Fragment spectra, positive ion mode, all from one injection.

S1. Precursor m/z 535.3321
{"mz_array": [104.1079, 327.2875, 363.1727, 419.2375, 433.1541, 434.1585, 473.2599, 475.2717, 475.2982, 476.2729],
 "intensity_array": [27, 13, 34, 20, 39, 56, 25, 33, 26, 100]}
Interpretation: Low-mass fragments fit 104.1079 C5H14NO+. Often a marker: 104.1079 (choline); isomers are possible. RT = 123 s

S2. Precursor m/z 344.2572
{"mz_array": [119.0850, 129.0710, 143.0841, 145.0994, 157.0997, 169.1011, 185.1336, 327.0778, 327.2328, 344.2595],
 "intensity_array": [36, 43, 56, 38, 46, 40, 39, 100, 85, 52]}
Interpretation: The ion is C22H34NO2+. RT = 127 s

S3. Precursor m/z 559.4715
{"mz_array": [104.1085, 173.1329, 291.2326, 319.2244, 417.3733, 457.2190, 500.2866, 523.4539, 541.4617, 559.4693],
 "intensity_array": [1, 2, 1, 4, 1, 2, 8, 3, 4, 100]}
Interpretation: Mass differences fit H2O to 541.4617. Low-mass fragments fit 173.1329 C13H17+. RT = 130 s

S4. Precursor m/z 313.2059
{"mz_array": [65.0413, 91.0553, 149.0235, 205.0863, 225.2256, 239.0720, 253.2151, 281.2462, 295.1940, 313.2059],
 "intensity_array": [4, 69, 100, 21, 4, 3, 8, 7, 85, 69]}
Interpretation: Mass differences fit H2O to 295.1940. Low-mass fragments fit 91.0553 C7H7+. Often a marker: 91.0553 (benzyl or tropylium); isomers are possible. RT = 134 s

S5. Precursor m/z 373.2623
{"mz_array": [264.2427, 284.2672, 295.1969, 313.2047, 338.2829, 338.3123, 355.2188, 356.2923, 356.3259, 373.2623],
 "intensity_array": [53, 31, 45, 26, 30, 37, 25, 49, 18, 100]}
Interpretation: No annotation. RT = 135 s

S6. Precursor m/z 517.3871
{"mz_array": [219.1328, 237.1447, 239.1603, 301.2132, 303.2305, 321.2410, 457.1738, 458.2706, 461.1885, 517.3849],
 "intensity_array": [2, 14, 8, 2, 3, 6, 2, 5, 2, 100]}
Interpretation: Best ion formula, uncertain: C30H54NaO5+. RT = 138 s.
Assigned peaks: 237.1447 = C12H22NaO3+; 239.1603 = C12H24NaO3+; 301.2132 = C18H30NaO2+; 517.3849 = C30H54NaO5+ precursor

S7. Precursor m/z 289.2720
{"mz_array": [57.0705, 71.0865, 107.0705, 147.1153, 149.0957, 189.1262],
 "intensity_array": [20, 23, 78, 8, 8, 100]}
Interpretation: Low-mass fragments fit 107.0705 C4H11O3+, 71.0865 C5H11+, 57.0705 C4H9+. RT = 142 s

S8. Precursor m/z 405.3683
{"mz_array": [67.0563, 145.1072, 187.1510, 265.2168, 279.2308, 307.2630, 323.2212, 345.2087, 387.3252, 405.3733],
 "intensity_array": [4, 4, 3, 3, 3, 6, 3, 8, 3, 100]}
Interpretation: Unassigned. RT = 143 s

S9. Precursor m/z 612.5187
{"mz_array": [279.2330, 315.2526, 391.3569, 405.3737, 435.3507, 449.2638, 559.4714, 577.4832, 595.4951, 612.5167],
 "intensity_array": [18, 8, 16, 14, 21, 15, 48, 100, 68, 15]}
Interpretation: Likely formula C36H66O6 ([M+NH4]+, ion C36H70NO6+). RT = 144 s.
Assigned peaks: 279.2330 = C18H31O2+; 315.2526 = C18H35O4+; 391.3569 = C26H47O2+; 405.3737 = C27H49O2+; 559.4714 = C36H63O4+ (2 H2O + NH3 lost); 577.4832 = C36H65O5+ (H2O + NH3 lost); 595.4951 = C36H67O6+ (NH3 lost); 612.5167 = C36H70NO6+ precursor

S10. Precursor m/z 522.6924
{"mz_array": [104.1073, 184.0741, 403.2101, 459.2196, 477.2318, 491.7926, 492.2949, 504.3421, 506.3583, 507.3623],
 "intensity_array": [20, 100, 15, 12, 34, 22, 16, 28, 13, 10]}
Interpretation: Low-mass fragments fit 104.1073 C5H14NO+. Often a marker: 104.1073 (choline); isomers are possible. RT = 150 s

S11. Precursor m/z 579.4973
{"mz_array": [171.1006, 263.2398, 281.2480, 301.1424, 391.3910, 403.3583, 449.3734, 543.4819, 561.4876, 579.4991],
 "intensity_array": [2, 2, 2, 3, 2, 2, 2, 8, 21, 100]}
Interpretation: Mass differences fit H2O to 561.4876. RT = 162 s

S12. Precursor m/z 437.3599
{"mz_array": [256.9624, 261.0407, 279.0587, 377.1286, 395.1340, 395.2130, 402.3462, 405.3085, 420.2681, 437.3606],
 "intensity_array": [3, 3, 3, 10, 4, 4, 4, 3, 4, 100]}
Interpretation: No annotation. RT = 170 s

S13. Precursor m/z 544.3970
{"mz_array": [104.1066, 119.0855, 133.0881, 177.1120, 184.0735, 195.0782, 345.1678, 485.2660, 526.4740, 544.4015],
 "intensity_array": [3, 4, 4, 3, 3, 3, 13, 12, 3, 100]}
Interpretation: Low-mass fragments fit 119.0855 C9H11+, 104.1066 C5H14NO+. Often a marker: 104.1066 (choline); isomers are possible. RT = 171 s

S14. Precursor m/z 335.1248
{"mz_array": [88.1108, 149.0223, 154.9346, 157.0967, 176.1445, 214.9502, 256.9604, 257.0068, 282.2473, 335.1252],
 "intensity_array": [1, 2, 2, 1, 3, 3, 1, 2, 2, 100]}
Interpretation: The ion is C19H20NaO4+. This ion alone may not settle the call. RT = 175 s

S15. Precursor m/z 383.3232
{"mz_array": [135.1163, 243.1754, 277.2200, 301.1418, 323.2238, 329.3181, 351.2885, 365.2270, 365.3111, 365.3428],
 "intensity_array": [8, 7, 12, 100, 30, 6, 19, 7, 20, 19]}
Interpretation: Mass differences fit H2O to 365.3111. Low-mass fragments fit 135.1163 C10H15+. RT = 178 s

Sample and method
Run type: pooled QC
Data set: Metabolomics Workbench ST000686 - GNPS - Lipodomics and Gestational bisphenol A (BPA) exposure
Repository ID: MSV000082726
